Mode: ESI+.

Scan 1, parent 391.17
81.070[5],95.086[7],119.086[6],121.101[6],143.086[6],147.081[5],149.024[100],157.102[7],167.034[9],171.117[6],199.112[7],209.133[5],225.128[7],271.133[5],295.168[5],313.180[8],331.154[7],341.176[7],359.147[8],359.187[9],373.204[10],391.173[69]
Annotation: Fragments with one fitting formula: 143.086 C11H11+, 121.101 C9H13+, 119.086 C9H11+, 95.086 C7H11+, 81.070 C6H9+. Retention 542 s.

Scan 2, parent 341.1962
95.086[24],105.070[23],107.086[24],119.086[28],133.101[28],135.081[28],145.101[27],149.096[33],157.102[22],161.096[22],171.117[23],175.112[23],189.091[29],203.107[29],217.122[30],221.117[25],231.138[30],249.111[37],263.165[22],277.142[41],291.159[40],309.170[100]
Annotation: Fragments with one fitting formula: 149.096 C10H13O+, 135.081 C9H11O+, 119.086 C9H11+, 107.086 C8H11+, 105.070 C8H9+, 95.086 C7H11+. Retention 547 s.

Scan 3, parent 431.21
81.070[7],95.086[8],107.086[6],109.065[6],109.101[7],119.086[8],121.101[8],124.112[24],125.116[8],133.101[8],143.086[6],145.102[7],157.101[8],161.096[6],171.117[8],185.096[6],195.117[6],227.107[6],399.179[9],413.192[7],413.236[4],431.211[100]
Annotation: Fragments with one fitting formula: 143.086 C11H11+, 124.112 C8H14N+, 121.101 C9H13+, 119.086 C9H11+, 109.101 C8H13+, 109.065 C7H9O+, 107.086 C8H11+, 95.086 C7H11+, 81.070 C6H9+. Retention 551 s.

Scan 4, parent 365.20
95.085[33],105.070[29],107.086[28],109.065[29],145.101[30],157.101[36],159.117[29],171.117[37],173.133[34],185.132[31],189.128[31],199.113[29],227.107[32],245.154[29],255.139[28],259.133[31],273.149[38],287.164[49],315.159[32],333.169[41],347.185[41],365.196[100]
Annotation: Reads as calcium adduct ion (CaC16H36NO3Cl+). Retention 555 s.

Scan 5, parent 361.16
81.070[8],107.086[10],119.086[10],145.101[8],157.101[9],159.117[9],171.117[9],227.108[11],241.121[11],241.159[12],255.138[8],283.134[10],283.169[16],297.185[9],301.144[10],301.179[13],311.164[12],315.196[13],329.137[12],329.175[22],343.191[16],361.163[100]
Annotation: Reads as calcium adduct ion (CaC15H31NO4S+). Retention 557 s.

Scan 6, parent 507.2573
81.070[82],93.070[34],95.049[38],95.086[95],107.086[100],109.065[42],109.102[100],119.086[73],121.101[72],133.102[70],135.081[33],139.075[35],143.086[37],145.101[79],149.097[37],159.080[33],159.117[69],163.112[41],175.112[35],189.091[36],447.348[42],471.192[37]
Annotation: Fragments with one fitting formula: 163.112 C11H15O+, 159.117 C12H15+, 149.097 C10H13O+, 143.086 C11H11+, 135.081 C9H11O+, 121.101 C9H13+, 119.086 C9H11+, 109.102 C8H13+, 109.065 C7H9O+, 107.086 C8H11+, 95.086 C7H11+, 95.049 C6H7O+, 93.070 C7H9+, 81.070 C6H9+. Retention 558 s.

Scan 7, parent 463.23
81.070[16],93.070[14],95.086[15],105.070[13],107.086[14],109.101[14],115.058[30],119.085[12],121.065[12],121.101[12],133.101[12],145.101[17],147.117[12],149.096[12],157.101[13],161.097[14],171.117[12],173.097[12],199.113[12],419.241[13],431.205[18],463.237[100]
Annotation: Fragments with one fitting formula: 149.096 C10H13O+, 147.117 C11H15+, 121.101 C9H13+, 121.065 C8H9O+, 119.085 C9H11+, 109.101 C8H13+, 107.086 C8H11+, 105.070 C8H9+, 95.086 C7H11+, 93.070 C7H9+, 81.070 C6H9+. Retention 568 s.

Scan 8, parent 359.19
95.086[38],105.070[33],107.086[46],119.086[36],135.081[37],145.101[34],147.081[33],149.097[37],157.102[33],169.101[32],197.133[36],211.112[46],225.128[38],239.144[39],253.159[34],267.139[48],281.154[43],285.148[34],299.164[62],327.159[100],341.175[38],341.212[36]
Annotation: Fragments with one fitting formula: 169.101 C13H13+, 149.097 C10H13O+, 135.081 C9H11O+, 119.086 C9H11+, 107.086 C8H11+, 105.070 C8H9+, 95.086 C7H11+. Retention 580 s.

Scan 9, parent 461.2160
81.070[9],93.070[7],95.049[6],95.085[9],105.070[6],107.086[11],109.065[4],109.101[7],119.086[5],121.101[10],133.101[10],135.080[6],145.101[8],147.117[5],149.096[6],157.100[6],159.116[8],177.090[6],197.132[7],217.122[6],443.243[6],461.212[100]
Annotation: Fragments with one fitting formula: 147.117 C11H15+, 121.101 C9H13+, 119.086 C9H11+, 109.101 C8H13+, 109.065 C7H9O+, 107.086 C8H11+, 105.070 C8H9+, 95.085 C7H11+, 93.070 C7H9+, 81.070 C6H9+. Retention 587 s.

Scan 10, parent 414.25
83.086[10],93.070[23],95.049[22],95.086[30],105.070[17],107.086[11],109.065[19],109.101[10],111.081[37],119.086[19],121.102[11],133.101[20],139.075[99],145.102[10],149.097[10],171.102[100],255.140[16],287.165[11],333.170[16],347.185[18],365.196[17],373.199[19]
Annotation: Fragments with one fitting formula: 171.102 C9H15O3+, 149.097 C10H13O+, 121.102 C9H13+, 119.086 C9H11+, 111.081 C7H11O+, 109.101 C8H13+, 109.065 C7H9O+, 107.086 C8H11+, 105.070 C8H9+, 95.086 C7H11+, 95.049 C6H7O+, 93.070 C7H9+, 83.086 C6H11+. Retention 593 s.

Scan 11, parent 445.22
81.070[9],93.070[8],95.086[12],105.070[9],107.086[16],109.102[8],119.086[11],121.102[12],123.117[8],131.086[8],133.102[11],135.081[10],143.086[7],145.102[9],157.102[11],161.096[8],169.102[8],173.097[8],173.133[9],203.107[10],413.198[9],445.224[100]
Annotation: Fragments with one fitting formula: 173.133 C13H17+, 143.086 C11H11+, 135.081 C9H11O+, 131.086 C10H11+, 123.117 C9H15+, 121.102 C9H13+, 119.086 C9H11+, 109.102 C8H13+, 107.086 C8H11+, 105.070 C8H9+, 95.086 C7H11+, 93.070 C7H9+, 81.070 C6H9+. Retention 597 s.

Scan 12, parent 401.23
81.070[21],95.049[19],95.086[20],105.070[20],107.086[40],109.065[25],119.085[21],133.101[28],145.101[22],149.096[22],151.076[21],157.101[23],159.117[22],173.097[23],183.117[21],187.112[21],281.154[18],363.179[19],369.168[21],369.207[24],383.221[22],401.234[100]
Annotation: Fragments with one fitting formula: 159.117 C12H15+, 151.076 C9H11O2+, 149.096 C10H13O+, 119.085 C9H11+, 109.065 C7H9O+, 107.086 C8H11+, 105.070 C8H9+, 95.086 C7H11+, 95.049 C6H7O+, 81.070 C6H9+. Retention 597 s.

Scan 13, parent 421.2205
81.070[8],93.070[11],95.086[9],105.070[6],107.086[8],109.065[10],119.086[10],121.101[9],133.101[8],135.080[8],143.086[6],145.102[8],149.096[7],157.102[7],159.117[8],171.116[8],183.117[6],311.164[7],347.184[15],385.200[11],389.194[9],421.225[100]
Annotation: Fragments with one fitting formula: 159.117 C12H15+, 149.096 C10H13O+, 143.086 C11H11+, 121.101 C9H13+, 119.086 C9H11+, 109.065 C7H9O+, 107.086 C8H11+, 105.070 C8H9+, 95.086 C7H11+, 93.070 C7H9+, 81.070 C6H9+. Retention 598 s.

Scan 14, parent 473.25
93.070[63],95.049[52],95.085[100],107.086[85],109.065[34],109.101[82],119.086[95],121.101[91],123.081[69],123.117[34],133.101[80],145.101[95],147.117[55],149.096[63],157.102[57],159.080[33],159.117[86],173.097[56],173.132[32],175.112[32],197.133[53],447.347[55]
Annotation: Fragments with one fitting formula: 173.132 C13H17+, 159.117 C12H15+, 149.096 C10H13O+, 147.117 C11H15+, 123.117 C9H15+, 123.081 C8H11O+, 121.101 C9H13+, 119.086 C9H11+, 109.101 C8H13+, 109.065 C7H9O+, 107.086 C8H11+, 95.085 C7H11+, 95.049 C6H7O+, 93.070 C7H9+. Retention 600 s.

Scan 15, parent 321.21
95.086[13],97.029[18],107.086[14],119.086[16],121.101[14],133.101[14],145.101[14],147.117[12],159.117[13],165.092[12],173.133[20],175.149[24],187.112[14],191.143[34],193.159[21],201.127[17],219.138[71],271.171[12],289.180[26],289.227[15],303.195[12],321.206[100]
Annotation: Reads as calcium adduct ion (CaC18H33O2+). Retention 604 s.

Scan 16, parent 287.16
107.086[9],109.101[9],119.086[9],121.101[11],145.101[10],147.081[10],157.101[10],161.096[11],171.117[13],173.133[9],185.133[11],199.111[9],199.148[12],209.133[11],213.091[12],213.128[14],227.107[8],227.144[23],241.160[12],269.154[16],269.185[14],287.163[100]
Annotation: Fragments with one fitting formula: 173.133 C13H17+, 121.101 C9H13+, 119.086 C9H11+, 109.101 C8H13+, 107.086 C8H11+. Retention 605 s.

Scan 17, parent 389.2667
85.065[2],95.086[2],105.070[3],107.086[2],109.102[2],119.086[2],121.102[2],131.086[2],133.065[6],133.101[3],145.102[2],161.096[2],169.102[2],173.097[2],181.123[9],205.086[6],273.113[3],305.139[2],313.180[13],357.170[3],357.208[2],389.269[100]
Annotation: Fragments with one fitting formula: 169.102 C13H13+, 131.086 C10H11+, 121.102 C9H13+, 119.086 C9H11+, 109.102 C8H13+, 107.086 C8H11+, 105.070 C8H9+, 95.086 C7H11+, 85.065 C5H9O+. Retention 611 s.

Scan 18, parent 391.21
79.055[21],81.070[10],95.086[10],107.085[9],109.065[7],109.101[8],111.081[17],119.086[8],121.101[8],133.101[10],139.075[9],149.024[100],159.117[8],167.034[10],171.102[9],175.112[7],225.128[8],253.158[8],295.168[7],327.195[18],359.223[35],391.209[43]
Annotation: Fragments with one fitting formula: 159.117 C12H15+, 121.101 C9H13+, 119.086 C9H11+, 111.081 C7H11O+, 109.101 C8H13+, 109.065 C7H9O+, 107.085 C8H11+, 95.086 C7H11+, 81.070 C6H9+, 79.055 C6H7+. Retention 611 s.

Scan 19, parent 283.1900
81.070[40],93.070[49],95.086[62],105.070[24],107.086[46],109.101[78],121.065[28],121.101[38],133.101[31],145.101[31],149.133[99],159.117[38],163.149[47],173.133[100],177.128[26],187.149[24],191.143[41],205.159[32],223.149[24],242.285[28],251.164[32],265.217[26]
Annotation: Fragments with one fitting formula: 163.149 C12H19+, 149.133 C11H17+, 121.101 C9H13+, 121.065 C8H9O+, 109.101 C8H13+, 107.086 C8H11+, 105.070 C8H9+, 95.086 C7H11+, 93.070 C7H9+, 81.070 C6H9+. Retention 613 s.

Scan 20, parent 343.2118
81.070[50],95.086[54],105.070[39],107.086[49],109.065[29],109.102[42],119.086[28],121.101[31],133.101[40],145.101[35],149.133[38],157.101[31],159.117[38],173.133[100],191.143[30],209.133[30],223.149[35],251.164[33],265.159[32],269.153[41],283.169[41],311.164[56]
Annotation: Fragments with one fitting formula: 149.133 C11H17+, 121.101 C9H13+, 119.086 C9H11+, 109.102 C8H13+, 109.065 C7H9O+, 107.086 C8H11+, 105.070 C8H9+, 95.086 C7H11+, 81.070 C6H9+. Retention 613 s.

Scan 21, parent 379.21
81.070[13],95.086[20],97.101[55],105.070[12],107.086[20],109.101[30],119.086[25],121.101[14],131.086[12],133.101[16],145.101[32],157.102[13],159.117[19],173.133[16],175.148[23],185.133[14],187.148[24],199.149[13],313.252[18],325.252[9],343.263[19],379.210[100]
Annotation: Fragments with one fitting formula: 173.133 C13H17+, 159.117 C12H15+, 131.086 C10H11+, 121.101 C9H13+, 119.086 C9H11+, 109.101 C8H13+, 107.086 C8H11+, 105.070 C8H9+, 97.101 C7H13+, 95.086 C7H11+, 81.070 C6H9+. Retention 614 s.

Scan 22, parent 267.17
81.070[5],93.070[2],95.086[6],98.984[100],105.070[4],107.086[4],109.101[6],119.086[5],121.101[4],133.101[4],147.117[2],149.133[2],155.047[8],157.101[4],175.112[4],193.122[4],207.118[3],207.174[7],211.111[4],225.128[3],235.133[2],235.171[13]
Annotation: Fragments with one fitting formula: 109.101 C8H13+, 95.086 C7H11+, 81.070 C6H9+. Retention 614 s.

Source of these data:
Source given for the study: environmental samples
Instrument: Q Exactive
Extract: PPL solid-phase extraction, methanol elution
Material: seawater dissolved organic matter
Latitude and longitude as deposited: 34.85 N, 121.48 W
Method: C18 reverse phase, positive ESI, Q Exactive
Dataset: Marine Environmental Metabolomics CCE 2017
